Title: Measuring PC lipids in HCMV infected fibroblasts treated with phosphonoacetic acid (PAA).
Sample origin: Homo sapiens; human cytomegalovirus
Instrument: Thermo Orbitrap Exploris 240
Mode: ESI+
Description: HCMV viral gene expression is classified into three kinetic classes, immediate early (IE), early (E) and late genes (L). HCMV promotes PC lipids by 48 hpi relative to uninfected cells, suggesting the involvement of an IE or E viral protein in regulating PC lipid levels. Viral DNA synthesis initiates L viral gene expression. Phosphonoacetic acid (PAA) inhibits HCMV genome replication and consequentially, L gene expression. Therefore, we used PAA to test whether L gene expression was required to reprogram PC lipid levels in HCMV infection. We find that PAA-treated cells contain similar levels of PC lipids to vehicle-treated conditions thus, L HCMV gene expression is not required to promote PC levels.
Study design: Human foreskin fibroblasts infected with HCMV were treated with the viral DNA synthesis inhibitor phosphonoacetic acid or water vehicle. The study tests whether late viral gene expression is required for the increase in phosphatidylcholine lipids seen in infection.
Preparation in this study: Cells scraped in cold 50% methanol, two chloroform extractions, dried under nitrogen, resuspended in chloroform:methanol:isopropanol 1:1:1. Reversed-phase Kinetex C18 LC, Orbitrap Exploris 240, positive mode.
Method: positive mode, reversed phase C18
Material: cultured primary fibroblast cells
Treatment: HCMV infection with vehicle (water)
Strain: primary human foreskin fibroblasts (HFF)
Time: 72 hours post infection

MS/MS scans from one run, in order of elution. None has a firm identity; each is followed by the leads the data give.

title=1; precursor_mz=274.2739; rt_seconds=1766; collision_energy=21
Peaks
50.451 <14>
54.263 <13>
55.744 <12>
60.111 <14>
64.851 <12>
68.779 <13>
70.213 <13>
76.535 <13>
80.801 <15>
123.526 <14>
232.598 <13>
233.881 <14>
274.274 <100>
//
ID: Ion formula probably C16H36NO2+. A better scan would help confirm this. Some main peaks are unassigned, so the spectrum may be mixed.

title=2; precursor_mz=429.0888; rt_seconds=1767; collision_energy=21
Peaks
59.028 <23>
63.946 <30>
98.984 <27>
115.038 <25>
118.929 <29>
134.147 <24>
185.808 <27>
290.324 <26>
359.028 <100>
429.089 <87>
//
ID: Likely siloxane background ion. A better scan would help confirm this. The spectrum may be mixed.

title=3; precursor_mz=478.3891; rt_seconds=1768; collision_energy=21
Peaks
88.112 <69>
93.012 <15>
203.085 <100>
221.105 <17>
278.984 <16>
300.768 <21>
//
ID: Ion formula probably C29H52NO4+.

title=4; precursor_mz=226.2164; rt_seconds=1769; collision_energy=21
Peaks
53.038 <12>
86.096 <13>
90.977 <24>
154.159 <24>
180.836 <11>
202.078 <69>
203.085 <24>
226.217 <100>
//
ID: Ion formula probably C14H28NO+. A better scan would help confirm this. The spectrum may be mixed.

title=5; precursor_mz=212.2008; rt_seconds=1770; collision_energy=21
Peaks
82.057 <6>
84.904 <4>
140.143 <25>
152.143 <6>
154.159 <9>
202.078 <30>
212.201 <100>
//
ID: Ion formula probably C13H26NO+.

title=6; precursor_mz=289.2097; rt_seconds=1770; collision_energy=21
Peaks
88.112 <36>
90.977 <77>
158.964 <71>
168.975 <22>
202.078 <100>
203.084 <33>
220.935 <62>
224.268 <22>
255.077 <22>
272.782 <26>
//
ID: Likely inorganic or metal-containing ion. A better scan would help confirm this. The spectrum may be mixed.

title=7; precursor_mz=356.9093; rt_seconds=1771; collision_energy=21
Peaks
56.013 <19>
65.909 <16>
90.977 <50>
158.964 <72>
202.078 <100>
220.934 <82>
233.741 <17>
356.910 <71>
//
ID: Likely inorganic or metal-containing ion.

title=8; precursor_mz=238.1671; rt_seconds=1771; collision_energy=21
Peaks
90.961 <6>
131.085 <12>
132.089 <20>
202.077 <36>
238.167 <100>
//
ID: Ion formula probably C18H21+. The selected precursor is its M+1 isotope peak.

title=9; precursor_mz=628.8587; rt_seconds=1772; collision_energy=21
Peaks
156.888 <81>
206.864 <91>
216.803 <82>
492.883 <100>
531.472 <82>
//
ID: Likely inorganic or metal-containing ion.

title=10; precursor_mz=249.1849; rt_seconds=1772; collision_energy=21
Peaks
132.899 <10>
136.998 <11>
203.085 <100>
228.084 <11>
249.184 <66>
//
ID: Ion formula probably C16H25O2+. Some main peaks are unassigned, so the spectrum may be mixed.

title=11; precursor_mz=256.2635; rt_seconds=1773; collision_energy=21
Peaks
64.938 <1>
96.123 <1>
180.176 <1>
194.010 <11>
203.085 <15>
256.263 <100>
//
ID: Ion formula probably C16H34NO+.

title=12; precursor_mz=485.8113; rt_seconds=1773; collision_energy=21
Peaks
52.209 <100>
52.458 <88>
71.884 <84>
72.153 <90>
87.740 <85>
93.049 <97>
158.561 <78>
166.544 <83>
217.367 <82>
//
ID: Likely inorganic or metal-containing ion. A better scan would help confirm this.

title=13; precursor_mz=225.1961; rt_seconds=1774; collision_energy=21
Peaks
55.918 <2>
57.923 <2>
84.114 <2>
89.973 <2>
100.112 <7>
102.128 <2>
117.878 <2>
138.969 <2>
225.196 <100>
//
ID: [M+H]+ of C13H24N2O; best candidate, uncertain: Dicyclohexylurea, O=C(NC1CCCCC1)NC1CCCCC1.

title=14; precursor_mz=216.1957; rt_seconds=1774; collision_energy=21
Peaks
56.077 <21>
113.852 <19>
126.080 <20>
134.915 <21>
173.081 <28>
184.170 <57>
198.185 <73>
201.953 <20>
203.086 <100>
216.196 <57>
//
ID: C12H26NO2+; most likely C12H25NO2 as [M+H]+. No structure assigned. Some main peaks are unassigned, so the spectrum may be mixed.

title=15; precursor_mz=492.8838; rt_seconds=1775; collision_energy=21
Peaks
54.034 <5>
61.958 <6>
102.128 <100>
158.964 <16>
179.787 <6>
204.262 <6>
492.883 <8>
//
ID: Unassigned. The spectrum may be mixed.

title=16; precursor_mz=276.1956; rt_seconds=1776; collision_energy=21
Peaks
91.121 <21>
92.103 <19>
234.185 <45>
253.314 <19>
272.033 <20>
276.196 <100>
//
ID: Ion formula probably C17H26NO2+.
